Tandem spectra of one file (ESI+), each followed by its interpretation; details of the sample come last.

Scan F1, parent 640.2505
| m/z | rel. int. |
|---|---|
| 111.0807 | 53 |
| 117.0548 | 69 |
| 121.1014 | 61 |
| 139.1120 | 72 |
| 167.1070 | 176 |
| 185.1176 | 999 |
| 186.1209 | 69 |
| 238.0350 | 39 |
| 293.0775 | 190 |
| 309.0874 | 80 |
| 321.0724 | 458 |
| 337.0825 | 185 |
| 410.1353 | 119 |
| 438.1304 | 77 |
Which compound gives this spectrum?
Fragments with one fitting formula: 139.1120 C9H15O+, 121.1014 C9H13+, 117.0548 C5H9O3+, 111.0807 C7H11O+. Observed at 303 s.

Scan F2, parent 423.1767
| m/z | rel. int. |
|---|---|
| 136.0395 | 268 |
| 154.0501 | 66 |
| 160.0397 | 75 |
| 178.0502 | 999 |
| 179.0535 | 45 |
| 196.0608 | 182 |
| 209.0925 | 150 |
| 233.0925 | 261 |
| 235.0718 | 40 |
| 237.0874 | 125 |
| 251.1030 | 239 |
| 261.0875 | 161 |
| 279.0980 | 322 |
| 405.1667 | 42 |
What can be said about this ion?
Tentative formulas, best first: C20H27N2O8+ (score 0.81, explains 97%). The first would be C20H26N2O8 as [M+H]+. If C20H27N2O8+: fragments: 405.1667 C20H25N2O7+, 279.0980 C13H15N2O5+, 261.0875 C13H13N2O4+, 251.1030 C12H15N2O4+, 237.0874 C11H13N2O4+, 235.0718 C11H11N2O4+, 233.0925 C12H13N2O3+, 209.0925 C10H13N2O3+, 196.0608 C9H10NO4+, 178.0502 C9H8NO3+, 160.0397 C9H6NO2+, 154.0501 C7H8NO3+, 136.0395 C7H6NO2+. Observed at 291 s.

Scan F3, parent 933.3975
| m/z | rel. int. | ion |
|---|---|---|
| 117.0548 | 30 |  |
| 121.1015 | 32 |  |
| 136.0394 | 32 |  |
| 139.1120 | 41 | C9H15O+ |
| 164.0346 | 105 | C8H6NO3+ |
| 167.1070 | 127 | C10H15O2+ |
| 185.1175 | 999 | C10H17O3+ |
| 186.1210 | 41 |  |
| 237.0874 | 269 | C11H13N2O4+ |
| 265.0823 | 438 | C12H13N2O5+ |
| 283.0930 | 46 | C12H15N2O6+ |
| 449.1923 | 65 |  |
| 467.2022 | 40 |  |
Which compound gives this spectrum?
C44H61N4O18+; most likely C22H30N2O9 as [2M+H]+. No structure assigned. Class: Benzene and substituted derivatives. Another ion of the same compound would help confirm this. Estimated probability 0.78. Observed at 264 s.

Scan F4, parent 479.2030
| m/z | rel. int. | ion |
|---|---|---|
| 136.0396 | 247 | C7H6NO2+ |
| 154.0502 | 49 | C7H8NO3+ |
| 164.0345 | 730 | C8H6NO3+ |
| 165.0376 | 38 |  |
| 182.0451 | 154 | C8H8NO4+ |
| 191.1068 | 39 |  |
| 197.1174 | 43 | C11H17O3+ |
| 209.0924 | 159 | C10H13N2O3+ |
| 219.0767 | 147 | C11H11N2O3+ |
| 237.0874 | 999 | C11H13N2O4+ |
| 238.0909 | 86 |  |
| 247.0718 | 92 | C12H11N2O4+ |
| 265.0824 | 634 | C12H13N2O5+ |
| 266.0855 | 46 |  |
What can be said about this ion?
[M+H]+ of C23H30N2O9; a weak lead is Antimycin A6a, CCC1C(=O)OC(C)C(NC(=O)c2cccc(NC=O)c2O)C(=O)OC(C)C1OC(=O)C(C)C or something close to it. Class: Benzene and substituted derivatives. Estimated probability 0.52. Observed at 296 s.
Ranked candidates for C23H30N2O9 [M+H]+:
Antimycin A6a, CCC1C(=O)OC(C)C(NC(=O)c2cccc(NC=O)c2O)C(=O)OC(C)C1OC(=O)C(C)C 9%
CCCC(=O)OC1C(C)OC(=O)C(NC(=O)c2cccc(NC=O)c2O)C(C)OC(=O)C1CC 9%
CC(C)CC(=O)OC1C(C)OC(=O)C(NC(=O)c2cccc(NC=O)c2O)C(C)OC(=O)C1C 4%
CCC1C(=O)OC(C)C(NC(=O)c2cccc(NC=O)c2O)C(=O)OC(C)C1CCCC(=O)O 4%
CCCCC1C(=O)OC(C)C(NC(=O)c2cccc(NC=O)c2O)C(=O)OC(C)C1OC(C)=O 3%
other 71%

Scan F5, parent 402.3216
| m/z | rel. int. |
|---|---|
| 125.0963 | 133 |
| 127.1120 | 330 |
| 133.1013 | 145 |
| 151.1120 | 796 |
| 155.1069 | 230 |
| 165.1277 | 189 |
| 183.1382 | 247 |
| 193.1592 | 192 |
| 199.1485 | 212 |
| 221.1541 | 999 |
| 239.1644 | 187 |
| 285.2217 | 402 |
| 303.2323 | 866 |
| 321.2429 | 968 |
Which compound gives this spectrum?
Tentative formulas, best first: C22H44NO5+ (score 0.80, explains 86%). If C22H44NO5+: assigned ions: 321.2429 C20H33O3+, 303.2323 C20H31O2+, 285.2217 C20H29O+, 221.1541 C14H21O2+, 199.1485 C15H19+, 193.1592 C13H21O+, 183.1382 C11H19O2+, 165.1277 C11H17O+, 155.1069 C9H15O2+, 151.1120 C10H15O+, 133.1013 C10H13+, 127.1120 C8H15O+, 125.0963 C8H13O+. Observed at 268 s.

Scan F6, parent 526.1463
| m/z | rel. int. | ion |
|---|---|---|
| 144.0446 | 420 | C9H6NO+ |
| 174.0764 | 84 | C7H12NO4+ |
| 192.0868 | 93 |  |
| 208.0244 | 184 |  |
| 245.0562 | 37 |  |
| 263.0666 | 251 |  |
| 265.0824 | 38 |  |
| 273.0510 | 39 |  |
| 291.0616 | 183 | C14H15N2OS2+ |
| 307.0717 | 82 | C17H11N2O4+ |
| 335.0668 | 91 |  |
| 363.0829 | 999 |  |
| 364.0862 | 106 |  |
| 381.0934 | 80 |  |
Identity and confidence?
Ion formula probably C26H28N3O5S2+. Class: Benzene and substituted derivatives. Estimated probability 0.58. Observed at 276 s.

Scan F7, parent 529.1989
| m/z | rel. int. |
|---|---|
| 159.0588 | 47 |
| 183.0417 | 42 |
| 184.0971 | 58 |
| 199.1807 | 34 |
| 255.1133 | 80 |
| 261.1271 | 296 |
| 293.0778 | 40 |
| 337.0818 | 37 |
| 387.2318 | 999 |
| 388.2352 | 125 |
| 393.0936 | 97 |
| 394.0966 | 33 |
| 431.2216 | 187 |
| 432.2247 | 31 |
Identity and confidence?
Neutral losses: H3PO4 to 431.2216. Tentative formulas, best first: C20H38N2O10PS+ (score 0.19, explains 100%). Observed at 265 s.

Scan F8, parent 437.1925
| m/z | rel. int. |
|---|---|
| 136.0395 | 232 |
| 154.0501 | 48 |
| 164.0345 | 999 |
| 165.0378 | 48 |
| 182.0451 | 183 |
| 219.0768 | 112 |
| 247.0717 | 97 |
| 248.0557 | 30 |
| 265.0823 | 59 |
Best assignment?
Tentative formulas, best first: C21H29N2O8+ (score 0.57, explains 94%). The first would be C21H28N2O8 as [M+H]+. If C21H29N2O8+: fragments: 265.0823 C12H13N2O5+, 247.0717 C12H11N2O4+, 219.0768 C11H11N2O3+, 182.0451 C8H8NO4+, 164.0345 C8H6NO3+, 154.0501 C7H8NO3+, 136.0395 C7H6NO2+. Observed at 281 s.

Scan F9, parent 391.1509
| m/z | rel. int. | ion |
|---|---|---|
| 109.0649 | 146 | C7H9O+ |
| 113.0599 | 152 | C6H9O2+ |
| 123.0806 | 148 | C8H11O+ |
| 136.0395 | 228 | C7H6NO2+ |
| 149.0236 | 327 | C8H5O3+ |
| 164.0345 | 813 | C8H6NO3+ |
| 182.0455 | 154 | C8H8NO4+ |
| 193.0609 | 222 | C9H9N2O3+ |
| 219.0765 | 202 | C11H11N2O3+ |
| 221.0556 | 134 | C10H9N2O4+ |
| 237.0874 | 999 | C11H13N2O4+ |
| 265.0824 | 235 | C12H13N2O5+ |
| 363.1557 | 950 | C18H23N2O6+ |
| 391.1501 | 274 | C19H23N2O7+ precursor |
Best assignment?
Ion formula probably C19H23N2O7+. Estimated probability 0.82. Observed at 291 s.

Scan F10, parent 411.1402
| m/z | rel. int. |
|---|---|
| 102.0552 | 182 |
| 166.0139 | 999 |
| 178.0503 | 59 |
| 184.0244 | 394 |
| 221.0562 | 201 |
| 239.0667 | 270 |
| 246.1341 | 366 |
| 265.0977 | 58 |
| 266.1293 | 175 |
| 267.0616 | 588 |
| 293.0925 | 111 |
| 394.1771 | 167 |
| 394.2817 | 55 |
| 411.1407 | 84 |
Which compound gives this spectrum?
Tentative formulas, best first: C18H23N2O9+ (score 0.80, explains 81%). The first would be C18H22N2O9 as [M+H]+. If C18H23N2O9+: fragment formulas: 293.0925 C17H13N2O3+, 267.0616 C11H11N2O6+, 265.0977 C16H13N2O2+, 239.0667 C10H11N2O5+, 221.0562 C10H9N2O4+, 184.0244 C7H6NO5+, 178.0503 C9H8NO3+, 166.0139 C7H4NO4+, 102.0552 C4H8NO2+. Observed at 262 s.

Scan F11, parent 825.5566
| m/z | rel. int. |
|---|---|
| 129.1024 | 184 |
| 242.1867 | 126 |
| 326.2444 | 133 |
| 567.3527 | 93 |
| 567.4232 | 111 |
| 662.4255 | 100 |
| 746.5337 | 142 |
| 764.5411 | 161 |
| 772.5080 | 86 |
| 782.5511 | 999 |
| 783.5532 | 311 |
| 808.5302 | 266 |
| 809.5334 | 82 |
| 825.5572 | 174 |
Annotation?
Neutral losses: NH3 to 808.5302, HNCO to 782.5511. Fragments with one fitting formula: 129.1024 C6H13N2O+. Observed at 267 s.

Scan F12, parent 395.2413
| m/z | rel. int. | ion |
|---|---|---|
| 277.1779 | 739 | C15H26NaO3+ |
| 278.1813 | 56 |  |
| 395.2413 | 999 | C20H36NaO6+ precursor |
Best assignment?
Ion formula probably C20H36NaO6+. Estimated probability 0.51. Observed at 283 s.

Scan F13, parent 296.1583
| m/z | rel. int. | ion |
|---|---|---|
| 109.1012 | 49 | C8H13+ |
| 113.0595 | 49 | C6H9O2+ |
| 121.1011 | 79 | C9H13+ |
| 123.0417 | 44 | C5H8NaO2+ |
| 123.0806 | 176 | C8H11O+ |
| 125.0600 | 49 | C7H9O2+ |
| 139.0845 | 46 | C5H12N2NaO+ |
| 154.0841 | 999 | C6H13NNaO2+ |
| 167.1067 | 56 | C10H15O2+ |
| 177.1277 | 61 |  |
| 209.1180 | 43 |  |
| 223.0693 | 995 | C8H12N2NaO4+ |
| 237.1111 | 85 | C11H18NaO4+ |
| 296.1583 | 490 | C12H23N3NaO4+ precursor |
Identity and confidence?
Ion formula probably C12H23N3NaO4+. Estimated probability 0.63. Observed at 290 s.

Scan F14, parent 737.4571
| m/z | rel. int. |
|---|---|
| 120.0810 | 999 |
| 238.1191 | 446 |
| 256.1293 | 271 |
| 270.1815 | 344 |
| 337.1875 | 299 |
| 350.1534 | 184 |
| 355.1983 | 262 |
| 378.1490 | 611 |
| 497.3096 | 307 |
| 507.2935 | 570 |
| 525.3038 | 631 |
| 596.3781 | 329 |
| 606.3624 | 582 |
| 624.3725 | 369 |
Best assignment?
Fragments with one fitting formula: 120.0810 C8H10N+. Possible markers: 120.0810 (phenylalanine immonium). Tentative formulas, best first: C39H65N2O11+ (score 0.33, explains 100%). Observed at 286 s.

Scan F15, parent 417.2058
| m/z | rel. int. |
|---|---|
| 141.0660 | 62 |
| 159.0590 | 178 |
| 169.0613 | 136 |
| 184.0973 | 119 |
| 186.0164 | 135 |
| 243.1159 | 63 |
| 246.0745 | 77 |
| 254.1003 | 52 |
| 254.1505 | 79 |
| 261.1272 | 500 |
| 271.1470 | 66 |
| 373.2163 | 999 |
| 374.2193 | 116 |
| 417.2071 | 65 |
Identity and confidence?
Neutral losses: CO2 to 373.2163. Fragments with one fitting formula: 141.0660 C6H9N2O2+. Tentative formulas, best first: C19H33N2O6S+ (score 0.24, explains 87%). Observed at 262 s.

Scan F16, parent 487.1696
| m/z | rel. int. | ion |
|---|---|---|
| 186.0165 | 96 | C8H5NNaO3+ |
| 223.0945 | 249 | C10H16NaO4+ |
| 259.0693 | 114 | C11H12N2NaO4+ |
| 287.0643 | 404 | C12H12N2NaO5+ |
| 288.0683 | 31 |  |
| 324.1423 | 999 | C14H23NNaO6+ |
| 325.1457 | 86 |  |
| 459.1740 | 64 | C21H28N2NaO8+ |
| 487.1697 | 361 | C22H28N2NaO9+ precursor |
What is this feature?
C22H28N2NaO9+; most likely C22H28N2O9 as [M+Na]+. No structure assigned. Estimated probability 0.86. Observed at 276 s.
Ranked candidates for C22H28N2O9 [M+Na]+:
USF-19A, CC(C)C(=O)OC1C(C)OC(=O)C(NC(=O)c2cccc(NC=O)c2O)C(C)OC(=O)C1C 35%
CC(C)CC(=O)OC1CC(=O)OC(C)C(NC(=O)c2cccc(NC=O)c2O)C(=O)OC1C 17%
CCCCC1C(=O)OC(C)C(NC(=O)c2cccc(NC=O)c2O)C(=O)OCC1OC(C)=O 16%
other 32%

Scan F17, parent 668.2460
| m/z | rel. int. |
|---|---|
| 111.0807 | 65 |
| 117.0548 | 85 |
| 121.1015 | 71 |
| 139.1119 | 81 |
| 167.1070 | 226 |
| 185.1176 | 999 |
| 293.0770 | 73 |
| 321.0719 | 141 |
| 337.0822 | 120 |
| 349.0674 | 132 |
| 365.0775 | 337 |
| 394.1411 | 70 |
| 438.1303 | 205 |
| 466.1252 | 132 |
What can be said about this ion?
Fragments with one fitting formula: 139.1119 C9H15O+, 121.1015 C9H13+, 117.0548 C5H9O3+, 111.0807 C7H11O+. Observed at 284 s.

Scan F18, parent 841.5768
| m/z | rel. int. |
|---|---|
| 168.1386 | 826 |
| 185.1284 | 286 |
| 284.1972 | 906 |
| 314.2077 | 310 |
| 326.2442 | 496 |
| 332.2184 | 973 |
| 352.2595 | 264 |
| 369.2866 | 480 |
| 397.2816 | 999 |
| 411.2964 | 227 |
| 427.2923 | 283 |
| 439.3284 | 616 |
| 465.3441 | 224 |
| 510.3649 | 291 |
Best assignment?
Fragments with one fitting formula: 168.1386 C10H18NO+. Observed at 272 s.

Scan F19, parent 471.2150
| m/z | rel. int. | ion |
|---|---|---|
| 301.1200 | 290 |  |
| 427.2246 | 999 | C19H36N2NaO5S+ |
| 428.2279 | 150 |  |
| 471.2144 | 54 | C20H36N2NaO7S+ precursor |
What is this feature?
C20H36N2NaO7S+; most likely C20H36N2O7S as [M+Na]+. No structure assigned. Another ion of the same compound would help confirm this. Estimated probability 0.89. Observed at 297 s.

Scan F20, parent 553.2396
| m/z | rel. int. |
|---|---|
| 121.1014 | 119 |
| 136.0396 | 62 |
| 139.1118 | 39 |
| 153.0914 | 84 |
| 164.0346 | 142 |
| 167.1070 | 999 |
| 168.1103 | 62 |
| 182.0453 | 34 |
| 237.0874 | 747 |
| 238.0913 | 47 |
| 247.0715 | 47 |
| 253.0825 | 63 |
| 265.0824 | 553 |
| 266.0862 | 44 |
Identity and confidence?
Fragments with one fitting formula: 121.1014 C9H13+. Tentative formulas, best first: C26H37N2O11+ (score 0.22, explains 96%). Observed at 304 s.

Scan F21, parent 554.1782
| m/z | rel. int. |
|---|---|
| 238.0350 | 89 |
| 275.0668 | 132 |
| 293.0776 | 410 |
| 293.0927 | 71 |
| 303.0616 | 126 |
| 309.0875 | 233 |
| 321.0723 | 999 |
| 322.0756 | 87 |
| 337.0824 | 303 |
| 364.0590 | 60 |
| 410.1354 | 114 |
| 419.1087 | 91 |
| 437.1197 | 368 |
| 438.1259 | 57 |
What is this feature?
Tentative formulas, best first: C27H28N3O10+ (score 0.09, explains 100%). Observed at 282 s.

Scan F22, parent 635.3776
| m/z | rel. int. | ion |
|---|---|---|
| 128.1072 | 118 | C7H14NO+ |
| 155.1182 | 209 | C8H15N2O+ |
| 156.1023 | 67 | C8H14NO2+ |
| 183.1131 | 116 | C9H15N2O2+ |
| 197.1284 | 32 |  |
| 239.1394 | 999 | C12H19N2O3+ |
| 240.1432 | 55 |  |
| 266.1504 | 369 | C13H20N3O3+ |
| 310.2136 | 31 |  |
| 338.2081 | 119 | C17H28N3O4+ |
Identity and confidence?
Ion formula probably C31H51N6O8+. Another ion of the same compound would help confirm this. Estimated probability 0.70. Observed at 293 s.

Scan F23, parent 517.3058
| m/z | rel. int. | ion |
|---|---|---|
| 132.1021 | 33 |  |
| 199.1806 | 60 | C11H23N2O+ |
| 245.1322 | 222 |  |
| 245.1864 | 401 | C12H25N2O3+ |
| 246.1895 | 32 |  |
| 255.1166 | 84 |  |
| 273.1271 | 999 |  |
| 274.1306 | 90 |  |
| 354.1523 | 44 |  |
| 386.2117 | 54 | C18H32N3O4S+ |
Best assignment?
Ion formula probably C24H45N4O6S+. Estimated probability 0.60. Observed at 295 s.

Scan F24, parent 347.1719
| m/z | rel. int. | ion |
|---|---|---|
| 130.0654 | 50 | C9H8N+ |
| 143.0818 | 34 |  |
| 146.0603 | 61 | C9H8NO+ |
| 159.0920 | 54 | C10H11N2+ |
| 185.0713 | 207 | C11H9N2O+ |
| 187.0869 | 45 | C11H11N2O+ |
| 188.0709 | 999 | C11H10NO2+ |
| 189.0743 | 49 |  |
| 202.0978 | 148 | C11H12N3O+ |
| 205.0975 | 279 | C11H13N2O2+ |
| 228.0771 | 103 | C12H10N3O2+ |
What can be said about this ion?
Likely CC(N)C(=O)NC(C)C(=O)NC(Cc1c[nH]c2ccccc12)C(=O)O or a close isomer (C17H22N4O4, [M+H]+). Estimated probability 0.71. Observed at 292 s.
Ranked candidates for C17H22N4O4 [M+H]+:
CC(N)C(=O)NC(C)C(=O)NC(Cc1c[nH]c2ccccc12)C(=O)O 71%
other 29%

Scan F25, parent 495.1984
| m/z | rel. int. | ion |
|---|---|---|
| 123.0806 | 80 | C8H11O+ |
| 125.0600 | 988 | C7H9O2+ |
| 136.0394 | 140 | C7H6NO2+ |
| 143.0705 | 82 | C7H11O3+ |
| 164.0345 | 640 | C8H6NO3+ |
| 182.0454 | 105 | C8H8NO4+ |
| 198.1494 | 103 | C11H20NO2+ |
| 209.0924 | 263 | C10H13N2O3+ |
| 213.1125 | 966 | C11H17O4+ |
| 219.0769 | 181 | C11H11N2O3+ |
| 237.0874 | 999 | C11H13N2O4+ |
| 247.0717 | 84 | C12H11N2O4+ |
| 265.0826 | 470 | C12H13N2O5+ |
| 319.1695 | 87 | C22H23O2+ |
Best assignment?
Ion formula probably C23H31N2O10+. Class: Benzene and substituted derivatives. Estimated probability 0.58. Observed at 292 s.

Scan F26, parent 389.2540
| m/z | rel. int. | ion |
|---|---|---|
| 109.1013 | 644 | C8H13+ |
| 121.1013 | 417 | C9H13+ |
| 123.1170 | 366 | C9H15+ |
| 145.1014 | 320 | C11H13+ |
| 193.1954 | 365 | C14H25+ |
| 211.2060 | 687 | C14H27O+ |
| 265.2166 | 363 | C17H29O2+ |
| 279.1959 | 335 | C17H27O3+ |
| 281.2118 | 455 | C17H29O3+ |
| 289.2166 | 849 | C19H29O2+ |
| 293.2115 | 456 | C18H29O3+ |
| 307.2272 | 999 | C19H31O3+ |
| 335.2222 | 904 | C20H31O4+ |
| 353.2328 | 711 | C20H33O5+ |
What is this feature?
Ion formula probably C20H37O7+. Estimated probability 0.87. Observed at 301 s.
Ranked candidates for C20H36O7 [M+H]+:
2-hydroxyheptadecane-1,2,3-tricarboxylic acid, CCCCCCCCCCCCCCC(C(=O)O)C(O)(CC(=O)O)C(=O)O 4%
CC(C)(CCCCCCCCCCCC(O)(CC(=O)O)CC(=O)O)C(=O)O 4%
3-hydroxy-15-methylhexadecane-1,3,15-tricarboxylic acid, CC(C)(CCCCCCCCCCCC(O)(CCC(=O)O)C(=O)O)C(=O)O 3%
other 89%

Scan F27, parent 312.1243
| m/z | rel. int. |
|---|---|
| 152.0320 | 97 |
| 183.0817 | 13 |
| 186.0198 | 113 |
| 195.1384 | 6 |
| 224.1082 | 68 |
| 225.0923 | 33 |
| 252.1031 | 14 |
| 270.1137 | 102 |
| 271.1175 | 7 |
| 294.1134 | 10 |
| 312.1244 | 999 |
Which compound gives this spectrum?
Neutral losses: C2H2O to 270.1137, C2H4O2 to 252.1031, C5H7NO3 to 183.0817. Tentative formulas, best first: C13H23NNaO4S+ (score 0.14, explains 96%). Observed at 267 s.

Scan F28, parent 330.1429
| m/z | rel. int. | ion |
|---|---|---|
| 123.0805 | 32 |  |
| 139.0843 | 112 | C5H12N2NaO+ |
| 188.0685 | 999 | C9H11NNaO2+ |
| 189.0718 | 55 |  |
| 214.0477 | 44 | C10H9NNaO3+ |
| 257.0536 | 881 | C11H10N2NaO4+ |
| 258.0570 | 52 |  |
| 330.1430 | 272 | C15H21N3NaO4+ precursor |
Which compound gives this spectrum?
C15H21N3NaO4+; most likely C15H21N3O4 as [M+Na]+. No structure assigned. Class: Carboxylic acids and derivatives. Another ion of the same compound would help confirm this. Estimated probability 0.77. Observed at 294 s.

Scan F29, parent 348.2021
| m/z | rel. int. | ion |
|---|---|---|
| 101.0235 | 248 | C4H5O3+ |
| 123.0806 | 136 | C8H11O+ |
| 141.0912 | 126 | C8H13O2+ |
| 151.0757 | 460 | C9H11O2+ |
| 169.0862 | 999 | C9H13O3+ |
| 170.0897 | 62 |  |
| 187.0968 | 89 | C9H15O4+ |
| 197.0812 | 216 |  |
| 215.0918 | 80 | C10H15O5+ |
| 302.1392 | 44 |  |
Identity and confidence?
Ion formula probably C16H30NO7+. Estimated probability 0.64. Observed at 300 s.

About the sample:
Organism or sample type: Streptomyces sp.
Instrument: Q Exactive
Medium: ISP-2 agar
Method: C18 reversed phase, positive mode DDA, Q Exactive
Extract: methanol
Material: culture extract
Time: 14 days
Study: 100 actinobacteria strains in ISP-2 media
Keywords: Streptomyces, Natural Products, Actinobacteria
